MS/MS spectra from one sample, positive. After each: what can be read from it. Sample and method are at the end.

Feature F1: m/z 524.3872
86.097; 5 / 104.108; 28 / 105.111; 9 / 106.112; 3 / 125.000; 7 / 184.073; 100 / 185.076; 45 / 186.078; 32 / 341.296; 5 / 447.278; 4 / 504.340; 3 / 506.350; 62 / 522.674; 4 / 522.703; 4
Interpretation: Small ions: 104.108 C5H14NO+, 86.097 C5H12N+. Retention 1.8 min.

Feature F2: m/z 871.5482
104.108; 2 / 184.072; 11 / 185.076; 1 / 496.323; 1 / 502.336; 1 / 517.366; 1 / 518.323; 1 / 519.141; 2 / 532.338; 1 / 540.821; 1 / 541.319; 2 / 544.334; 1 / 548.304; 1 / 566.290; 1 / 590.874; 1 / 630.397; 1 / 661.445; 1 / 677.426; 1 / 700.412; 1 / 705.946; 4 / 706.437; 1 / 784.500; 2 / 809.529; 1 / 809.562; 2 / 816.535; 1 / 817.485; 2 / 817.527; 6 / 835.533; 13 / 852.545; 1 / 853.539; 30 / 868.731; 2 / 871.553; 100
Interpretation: Losses from the precursor: H2O to 853.539, 2 H2O to 835.533. Small ions: 104.108 C5H14NO+. Retention 2.0 min.

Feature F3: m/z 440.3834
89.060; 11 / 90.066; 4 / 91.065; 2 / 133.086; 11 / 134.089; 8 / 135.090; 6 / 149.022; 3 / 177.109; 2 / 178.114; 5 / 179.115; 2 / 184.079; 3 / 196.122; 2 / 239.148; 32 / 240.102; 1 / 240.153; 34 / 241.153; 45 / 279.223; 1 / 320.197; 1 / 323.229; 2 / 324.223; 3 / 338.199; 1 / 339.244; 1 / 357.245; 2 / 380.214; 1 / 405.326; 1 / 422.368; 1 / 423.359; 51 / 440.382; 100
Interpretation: Losses from the precursor: NH3 to 423.359. Small ions: 89.060 C4H9O2+. Retention 2.2 min.

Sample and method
Organism: Rattus norvegicus
Sample metadata: treatment: ad libitum feeding; method: reversed phase LC-QTOF; time: 52 weeks of diet; feeding state: Fast; genotype: high capacity runner; material: plasma
Study: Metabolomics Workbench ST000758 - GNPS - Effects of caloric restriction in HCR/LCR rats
